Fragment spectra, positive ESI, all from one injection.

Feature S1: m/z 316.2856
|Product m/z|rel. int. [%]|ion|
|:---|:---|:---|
|79.055|7.24|C6H7+|
|81.071|23.11|C6H9+|
|83.086|9.61|C6H11+|
|93.070|8.07|C7H9+|
|95.086|28.83|C7H11+|
|97.102|7.12|C7H13+|
|107.086|6.18|C8H11+|
|109.102|14.95|C8H13+|
|119.086|5.83|C9H11+|
|121.101|7.13|C9H13+|
|123.081|8.00|C8H11O+|
|123.117|5.54|C9H15+|
|135.117|5.58|C10H15+|
|262.253|5.81|C18H32N+ (loss of 3 H2O)|
|280.235|13.33||
|280.264|40.55|C18H34NO+ (loss of 2 H2O)|
|298.274|38.11|C18H36NO2+ (loss of H2O)|
|316.287|100.00|precursor|
Annotation: C18H38NO3+; most likely C18H37NO3 as [M+H]+. No structure assigned. Confidence 0.88. Retention time: 8.0 min.

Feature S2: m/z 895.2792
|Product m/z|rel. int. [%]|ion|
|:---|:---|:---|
|105.070|23.68|C8H9+|
|115.055|4.33|C9H7+|
|121.029|18.87|C7H5O2+|
|133.065|37.57|C9H9O+|
|161.060|100.00|C10H9O2+|
|175.037|9.18|C8H8NaO3+|
|189.052|6.88|C9H10NaO3+|
|191.070|13.50|C11H11O3+|
|193.086|21.02|C11H13O3+|
|205.047|6.02|C9H10NaO4+|
|207.065|26.12|C11H11O4+|
|380.123|4.15||
|565.169|7.09|C28H30NaO11+|
|757.247|46.58|C39H42NaO14+|
|895.280|7.45|precursor|
Annotation: C46H48NaO17+; most likely C46H48O17 as [M+Na]+. No structure assigned. Confidence 0.85. Retention time: 7.9 min.

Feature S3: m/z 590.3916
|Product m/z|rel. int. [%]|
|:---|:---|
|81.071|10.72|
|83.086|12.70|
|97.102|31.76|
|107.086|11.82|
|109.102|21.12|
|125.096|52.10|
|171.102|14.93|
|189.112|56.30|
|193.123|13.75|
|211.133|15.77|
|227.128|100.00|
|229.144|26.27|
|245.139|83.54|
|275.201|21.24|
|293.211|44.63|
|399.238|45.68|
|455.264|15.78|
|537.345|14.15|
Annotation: By mass alone: 171.102 C9H15O3+, 125.096 C8H13O+, 109.102 C8H13+, 107.086 C8H11+, 97.102 C7H13+, 83.086 C6H11+, 81.071 C6H9+. Ranked ion formulas (unconfirmed): C30H56NO10+ 0.30. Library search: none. Retention time: 8.1 min.

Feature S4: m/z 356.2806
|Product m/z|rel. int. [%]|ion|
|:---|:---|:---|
|85.029|5.54|C4H5O2+|
|95.086|6.67|C7H11+|
|96.045|4.60|C5H6NO+|
|97.102|6.35|C7H13+|
|99.081|6.40|C6H11O+|
|105.070|4.23|C8H9+|
|107.086|7.22|C8H11+|
|109.102|4.89|C8H13+|
|112.040|5.02|C5H6NO2+|
|125.096|7.49|C8H13O+|
|150.091|6.40|C9H12NO+|
|163.112|5.40|C11H15O+|
|168.102|100.00|C9H14NO2+|
|227.128|9.44|C12H19O4+|
|275.201|10.16|C18H27O2+ (loss of C2H11NO2)|
|293.211|16.63|C18H29O3+ (loss of C2H9NO)|
|296.230|4.61||
|321.206|5.65||
Annotation: Ion formula probably C20H38NO4+. Confidence 0.57. Retention time: 7.7 min.

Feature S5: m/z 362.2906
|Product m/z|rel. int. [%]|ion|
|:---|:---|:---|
|81.071|19.21|C6H9+|
|83.086|12.33|C6H11+|
|93.070|14.56|C7H9+|
|95.086|11.87|C7H11+|
|97.102|23.94|C7H13+|
|99.081|14.92|C6H11O+|
|107.086|17.68|C8H11+|
|109.102|55.18|C8H13+|
|125.096|38.16|C8H13O+|
|135.117|12.57|C10H15+|
|149.133|16.33|C11H17+|
|155.107|48.44|C9H15O2+|
|173.117|100.00|C9H17O3+|
|187.133|66.60|C10H19O3+|
|195.138|19.38|C12H19O2+|
|203.128|36.67|C10H19O4+|
|277.216|50.73|C18H29O2+ (loss of CH11NO3)|
|309.242|14.56|C19H33O3+ (loss of 2 H2O + NH3)|
Annotation: C19H40NO5+; most likely C19H36O5 as [M+NH4]+. No structure assigned. Confidence 0.96. Retention time: 7.6 min.

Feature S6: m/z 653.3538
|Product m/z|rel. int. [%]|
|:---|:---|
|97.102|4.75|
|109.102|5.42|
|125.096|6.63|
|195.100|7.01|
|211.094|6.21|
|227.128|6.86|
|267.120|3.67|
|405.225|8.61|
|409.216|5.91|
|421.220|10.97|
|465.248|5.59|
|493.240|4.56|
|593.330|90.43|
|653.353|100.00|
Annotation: By mass alone: 125.096 C8H13O+, 109.102 C8H13+, 97.102 C7H13+. No formula scored well. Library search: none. Retention time: 8.1 min.

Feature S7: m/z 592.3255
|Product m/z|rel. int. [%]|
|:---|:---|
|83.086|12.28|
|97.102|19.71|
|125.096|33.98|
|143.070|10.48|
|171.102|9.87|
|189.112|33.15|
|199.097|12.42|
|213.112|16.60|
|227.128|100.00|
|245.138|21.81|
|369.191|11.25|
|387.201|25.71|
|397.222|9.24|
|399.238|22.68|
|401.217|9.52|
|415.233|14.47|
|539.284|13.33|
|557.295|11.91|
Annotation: Ranked ion formulas (unconfirmed): C28H51NO10P+ 0.68. Top candidate: [M+H]+ of C28H50NO10P. Under C28H51NO10P+: assigned ions: 399.238 C21H35O7+, 397.222 C21H33O7+, 369.191 C19H29O7+, 245.138 C12H21O5+, 227.128 C12H19O4+, 213.112 C11H17O4+, 199.097 C10H15O4+, 189.112 C9H17O4+, 171.102 C9H15O3+, 143.070 C7H11O3+, 125.096 C8H13O+, 97.102 C7H13+, 83.086 C6H11+. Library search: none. Retention time: 7.9 min.

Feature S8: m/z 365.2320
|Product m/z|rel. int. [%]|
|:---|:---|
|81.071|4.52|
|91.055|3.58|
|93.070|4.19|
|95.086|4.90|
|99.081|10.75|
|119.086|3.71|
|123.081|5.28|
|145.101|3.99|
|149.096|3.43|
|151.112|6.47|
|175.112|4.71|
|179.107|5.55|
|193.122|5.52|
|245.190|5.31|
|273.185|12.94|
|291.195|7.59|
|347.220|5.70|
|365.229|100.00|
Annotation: By mass alone: 151.112 C10H15O+, 145.101 C11H13+, 123.081 C8H11O+, 119.086 C9H11+, 99.081 C6H11O+, 95.086 C7H11+, 93.070 C7H9+, 91.055 C7H7+, 81.071 C6H9+. No formula scored well. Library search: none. Retention time: 7.8 min.

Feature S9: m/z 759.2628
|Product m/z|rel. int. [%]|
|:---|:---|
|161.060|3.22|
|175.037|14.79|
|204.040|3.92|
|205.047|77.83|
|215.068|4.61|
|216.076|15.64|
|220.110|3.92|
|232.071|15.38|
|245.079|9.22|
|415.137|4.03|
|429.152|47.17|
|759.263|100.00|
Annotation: Ranked ion formulas (unconfirmed): C34H48O17P+ 0.23; C39H44NaO14+ 0.15. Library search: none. Retention time: 8.0 min.

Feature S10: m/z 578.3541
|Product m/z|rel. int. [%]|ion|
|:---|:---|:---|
|83.086|48.39|C6H11+|
|97.102|54.93|C7H13+|
|111.081|28.54|C7H11O+|
|125.096|84.33|C8H13O+|
|157.086|25.02|C8H13O3+|
|171.102|21.50|C9H15O3+|
|175.097|51.12|C8H15O4+|
|189.112|82.91|C9H17O4+|
|213.112|58.15|C11H17O4+|
|227.128|100.00|C12H19O4+|
|245.138|35.86|C12H21O5+|
|355.212|50.59|C19H31O6+|
|369.227|33.45|C20H33O6+|
|373.222|63.18|C19H33O7+|
|387.238|41.11|C20H35O7+|
|401.217|40.60|C20H33O8+|
|525.306|51.07|C28H45O9+ (loss of 2 H2O + NH3)|
|543.317|42.48|C28H47O10+ (loss of H2O + NH3)|
Annotation: Ion formula probably C28H52NO11+. Retention time: 7.9 min.

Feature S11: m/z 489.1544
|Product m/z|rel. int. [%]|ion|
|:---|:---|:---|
|231.081|20.52|C17H11O+|
|248.083|10.38|C17H12O2+•|
|259.075|39.55|C18H11O2+|
|260.083|12.78|C18H12O2+•|
|263.107|8.46|C18H15O2+|
|276.078|27.49|C18H12O3+•|
|287.070|24.37|C19H11O3+|
|288.078|8.48||
|289.086|14.25|C19H13O3+|
|290.094|34.96|C19H14O3+•|
|291.102|73.24|C19H15O3+|
|304.073|25.66|C19H12O4+•|
|305.081|13.81|C19H13O4+|
|318.089|14.36|C20H14O4+•|
|319.096|95.75|C20H15O4+|
|320.104|23.63|C20H16O4+•|
|336.099|24.63|C20H16O5+•|
|351.123|100.00|C21H19O5+|
Annotation: C28H25O8+; most likely C28H24O8 as [M+H]+. No structure assigned. Confidence 0.77. Retention time: 7.5 min.

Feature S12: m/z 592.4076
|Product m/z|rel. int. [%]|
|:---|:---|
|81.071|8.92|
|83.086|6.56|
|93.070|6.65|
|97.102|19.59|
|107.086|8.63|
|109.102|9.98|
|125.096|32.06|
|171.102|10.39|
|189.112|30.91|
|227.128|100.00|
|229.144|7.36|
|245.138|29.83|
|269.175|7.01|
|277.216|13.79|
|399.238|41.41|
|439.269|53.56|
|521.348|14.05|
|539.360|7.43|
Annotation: By mass alone: 171.102 C9H15O3+, 125.096 C8H13O+, 109.102 C8H13+, 107.086 C8H11+, 97.102 C7H13+, 93.070 C7H9+, 83.086 C6H11+, 81.071 C6H9+. No formula scored well. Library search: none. Retention time: 7.8 min.

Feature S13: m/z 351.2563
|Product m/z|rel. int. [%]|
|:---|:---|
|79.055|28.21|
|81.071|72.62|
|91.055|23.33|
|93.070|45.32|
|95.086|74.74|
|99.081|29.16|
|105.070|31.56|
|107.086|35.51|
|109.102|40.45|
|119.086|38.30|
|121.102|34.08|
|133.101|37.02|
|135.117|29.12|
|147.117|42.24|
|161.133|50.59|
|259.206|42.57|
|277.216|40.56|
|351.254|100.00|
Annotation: By mass alone: 161.133 C12H17+, 147.117 C11H15+, 135.117 C10H15+, 133.101 C10H13+, 121.102 C9H13+, 119.086 C9H11+, 109.102 C8H13+, 107.086 C8H11+, 105.070 C8H9+, 99.081 C6H11O+, 95.086 C7H11+, 93.070 C7H9+, 91.055 C7H7+, 81.071 C6H9+, 79.055 C6H7+. Ranked ion formulas (unconfirmed): C18H39O4S+ 0.39. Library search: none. Retention time: 7.9 min.

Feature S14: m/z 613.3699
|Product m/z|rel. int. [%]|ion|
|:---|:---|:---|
|81.071|6.67|C6H9+|
|95.086|7.23|C7H11+|
|97.102|9.12|C7H13+|
|109.102|20.04|C8H13+|
|119.086|6.29|C9H11+|
|125.096|15.60|C8H13O+|
|137.096|10.72|C9H13O+|
|154.123|100.00|C9H16NO+|
|189.112|8.40|C9H17O4+|
|208.061|9.00|C10H10NO4+|
|227.128|13.15|C12H19O4+|
|228.160|13.32|C12H22NO3+|
|335.219|6.82|C15H31N2O6+|
|380.244|7.12|C21H34NO5+|
|398.254|9.01|C21H36NO6+|
|399.237|9.99||
|400.269|12.50|C21H38NO6+|
|570.365|63.13|C30H52NO9+ (loss of HNCO)|
Annotation: C31H53N2O10+; most likely C31H52N2O10 as [M+H]+. No structure assigned. Confidence 0.76. Retention time: 8.1 min.

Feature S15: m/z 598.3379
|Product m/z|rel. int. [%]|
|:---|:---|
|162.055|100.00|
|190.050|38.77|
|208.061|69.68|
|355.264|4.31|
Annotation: Ranked ion formulas (unconfirmed): C34H48NO8+ 0.79. Under C34H48NO8+: fragment formulas: 355.264 C24H35O2+, 208.061 C10H10NO4+, 190.050 C10H8NO3+, 162.055 C9H8NO2+. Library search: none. Retention time: 8.0 min.

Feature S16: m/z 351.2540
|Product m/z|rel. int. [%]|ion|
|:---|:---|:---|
|79.055|30.30|C6H7+|
|81.071|55.99|C6H9+|
|91.055|26.49|C7H7+|
|93.070|50.66|C7H9+|
|95.086|49.94|C7H11+|
|99.081|37.24|C6H11O+|
|105.070|30.63|C8H9+|
|107.086|39.78|C8H11+|
|109.102|30.49|C8H13+|
|119.086|35.45|C9H11+|
|133.101|33.23|C10H13+|
|135.117|27.88|C10H15+|
|147.117|34.17|C11H15+|
|161.133|43.32|C12H17+|
|259.206|40.97|C18H27O+ (loss of C3H8O3)|
|277.216|53.35|C18H29O2+ (loss of C3H6O2)|
|281.142|46.30||
|351.255|100.00|precursor|
Annotation: C21H35O4+; most likely C21H34O4 as [M+H]+. No structure assigned. Confidence 0.73. Retention time: 7.8 min.

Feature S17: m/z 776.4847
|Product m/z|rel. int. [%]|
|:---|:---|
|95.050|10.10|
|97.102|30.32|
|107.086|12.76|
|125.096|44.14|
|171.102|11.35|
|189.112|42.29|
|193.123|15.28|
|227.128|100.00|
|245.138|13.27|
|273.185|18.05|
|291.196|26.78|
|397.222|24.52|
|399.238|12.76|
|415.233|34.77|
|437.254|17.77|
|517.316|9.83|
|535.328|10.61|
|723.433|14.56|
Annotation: By mass alone: 171.102 C9H15O3+, 125.096 C8H13O+, 107.086 C8H11+, 97.102 C7H13+, 95.050 C6H7O+. No formula scored well. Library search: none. Retention time: 8.0 min.

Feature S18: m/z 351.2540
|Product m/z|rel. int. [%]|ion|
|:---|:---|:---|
|79.055|26.97|C6H7+|
|81.071|53.76|C6H9+|
|91.055|24.77|C7H7+|
|93.070|49.13|C7H9+|
|95.086|49.79|C7H11+|
|99.081|27.03|C6H11O+|
|105.070|36.56|C8H9+|
|107.086|37.52|C8H11+|
|109.102|27.93|C8H13+|
|119.086|40.68|C9H11+|
|121.101|26.80|C9H13+|
|133.101|36.14|C10H13+|
|135.117|28.73|C10H15+|
|147.117|38.82|C11H15+|
|161.133|39.15|C12H17+|
|259.206|58.18|C18H27O+ (loss of C3H8O3)|
|277.216|47.02|C18H29O2+ (loss of C3H6O2)|
|351.254|100.00|precursor|
Annotation: Tentatively the lipid MG 18:3;O (C21H36O5, [M+H-H2O]+). Confidence 0.63. Retention time: 8.0 min.

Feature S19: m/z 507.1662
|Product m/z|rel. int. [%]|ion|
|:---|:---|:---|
|121.029|16.00|C7H5O2+|
|131.049|14.28|C9H7O+|
|167.070|27.91|C9H11O3+|
|191.070|19.98|C11H11O3+|
|215.070|18.92|C13H11O3+|
|231.080|17.63|C17H11O+|
|259.075|28.49|C18H11O2+|
|276.078|18.27|C18H12O3+•|
|277.086|17.05|C18H13O3+|
|287.070|30.88|C19H11O3+|
|290.093|17.11||
|291.101|41.85|C19H15O3+|
|304.073|18.09|C19H12O4+•|
|305.081|91.75|C19H13O4+|
|319.096|76.51|C20H15O4+|
|337.107|100.00|C20H17O5+|
|351.122|64.89|C21H19O5+|
|369.133|23.08|C21H21O6+|
Annotation: C28H27O9+; most likely C28H26O9 as [M+H]+. No structure assigned. Confidence 0.87. Retention time: 7.5 min.
Candidates for C28H26O9 [M+H]+, with the chance of each: COc1cc(C2Oc3c(OC)cc(C=CC=O)cc3C2COC(=O)c2ccc(O)cc2)cc(OC)c1O (in silico), p=0.21 | something else, p=0.79

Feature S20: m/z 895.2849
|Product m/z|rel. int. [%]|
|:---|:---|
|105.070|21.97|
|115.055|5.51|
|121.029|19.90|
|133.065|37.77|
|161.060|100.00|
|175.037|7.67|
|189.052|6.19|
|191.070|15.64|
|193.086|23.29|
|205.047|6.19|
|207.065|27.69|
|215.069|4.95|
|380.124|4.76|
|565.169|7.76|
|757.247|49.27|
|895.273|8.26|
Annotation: By mass alone: 115.055 C9H7+, 105.070 C8H9+. No formula scored well. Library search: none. Retention time: 7.8 min.

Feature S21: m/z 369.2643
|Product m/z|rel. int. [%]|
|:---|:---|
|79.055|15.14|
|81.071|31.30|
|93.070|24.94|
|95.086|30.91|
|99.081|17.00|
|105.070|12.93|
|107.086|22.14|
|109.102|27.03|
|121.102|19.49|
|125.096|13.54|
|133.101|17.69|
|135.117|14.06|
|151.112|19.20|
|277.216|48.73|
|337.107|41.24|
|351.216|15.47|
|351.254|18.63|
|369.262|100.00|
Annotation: Losses from the precursor: H2O to 351.254. By mass alone: 151.112 C10H15O+, 135.117 C10H15+, 133.101 C10H13+, 125.096 C8H13O+, 121.102 C9H13+, 109.102 C8H13+, 107.086 C8H11+, 105.070 C8H9+, 99.081 C6H11O+, 95.086 C7H11+, 93.070 C7H9+, 81.071 C6H9+, 79.055 C6H7+. No formula scored well. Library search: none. Retention time: 7.7 min.

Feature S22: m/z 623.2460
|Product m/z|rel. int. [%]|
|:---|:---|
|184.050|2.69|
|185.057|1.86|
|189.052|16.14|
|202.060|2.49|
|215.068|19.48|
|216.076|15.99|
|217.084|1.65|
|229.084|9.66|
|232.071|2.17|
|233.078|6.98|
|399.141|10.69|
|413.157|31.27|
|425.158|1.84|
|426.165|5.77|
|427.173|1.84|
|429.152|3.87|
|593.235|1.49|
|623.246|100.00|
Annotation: Ranked ion formulas (unconfirmed): C32H40NaO11+ 0.31. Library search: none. Retention time: 7.5 min.

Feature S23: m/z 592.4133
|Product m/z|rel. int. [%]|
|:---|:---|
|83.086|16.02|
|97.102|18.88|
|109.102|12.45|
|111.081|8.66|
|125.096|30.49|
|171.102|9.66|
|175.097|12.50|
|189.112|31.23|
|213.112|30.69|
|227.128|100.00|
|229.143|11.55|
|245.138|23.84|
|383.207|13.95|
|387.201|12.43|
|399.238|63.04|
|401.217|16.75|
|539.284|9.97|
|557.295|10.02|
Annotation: By mass alone: 125.096 C8H13O+, 111.081 C7H11O+, 109.102 C8H13+, 97.102 C7H13+, 83.086 C6H11+. No formula scored well. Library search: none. Retention time: 7.8 min.

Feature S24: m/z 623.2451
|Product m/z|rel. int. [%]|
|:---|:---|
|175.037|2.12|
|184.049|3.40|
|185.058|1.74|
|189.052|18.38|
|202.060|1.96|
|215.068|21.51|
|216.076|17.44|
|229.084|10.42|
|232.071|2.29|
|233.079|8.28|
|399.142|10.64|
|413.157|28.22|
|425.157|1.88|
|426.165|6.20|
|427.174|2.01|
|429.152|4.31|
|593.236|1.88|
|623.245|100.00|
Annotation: Ranked ion formulas (unconfirmed): C32H40NaO11+ 0.17. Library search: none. Retention time: 7.7 min.

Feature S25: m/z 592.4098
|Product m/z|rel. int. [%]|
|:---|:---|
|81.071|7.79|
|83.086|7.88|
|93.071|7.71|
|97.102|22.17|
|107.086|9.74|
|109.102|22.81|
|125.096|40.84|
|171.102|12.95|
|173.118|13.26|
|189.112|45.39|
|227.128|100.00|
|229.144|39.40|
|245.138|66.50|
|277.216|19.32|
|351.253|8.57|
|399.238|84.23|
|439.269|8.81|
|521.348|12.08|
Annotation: By mass alone: 173.118 C9H17O3+, 171.102 C9H15O3+, 125.096 C8H13O+, 109.102 C8H13+, 107.086 C8H11+, 97.102 C7H13+, 93.071 C7H9+, 83.086 C6H11+, 81.071 C6H9+. No formula scored well. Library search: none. Retention time: 7.7 min.

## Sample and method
Organism or sample type: Mus musculus
Acquired on: Q Exactive
Preparation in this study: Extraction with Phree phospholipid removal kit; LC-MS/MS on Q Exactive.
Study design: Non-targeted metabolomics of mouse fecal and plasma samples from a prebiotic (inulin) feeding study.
This injection: treatment: inulin prebiotic; extract: Phree phospholipid removal kit
Study: Plasma and Fecal Samples
